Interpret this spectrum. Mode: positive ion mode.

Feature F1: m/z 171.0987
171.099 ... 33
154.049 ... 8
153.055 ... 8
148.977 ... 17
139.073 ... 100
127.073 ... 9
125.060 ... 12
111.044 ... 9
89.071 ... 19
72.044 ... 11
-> Tentatively 2-N-(methoxymethyl)-1,3,5-triazine-2,4,6-triamine, COCNc1nc(N)nc(N)n1 (C5H10N6O, [M+H]+). Class: Triazines. A better scan would help confirm this. tR 0.4 min.
Ranked candidates for C5H10N6O [M+H]+: 68% 2-N-(methoxymethyl)-1,3,5-triazine-2,4,6-triamine, COCNc1nc(N)nc(N)n1; 32% none of these
Peaks: 171.099 C5H11N6O+ precursor; 89.071 C3H9N2O+ (loss of C2H2N4)

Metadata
Source: Alternaria
Acquired on: Q Exactive
Extract: ethyl acetate
Material: fungal culture extract
Method: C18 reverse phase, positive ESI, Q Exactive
Time: 3 weeks
Data set: Chemical and Genetic Fungal Diversity
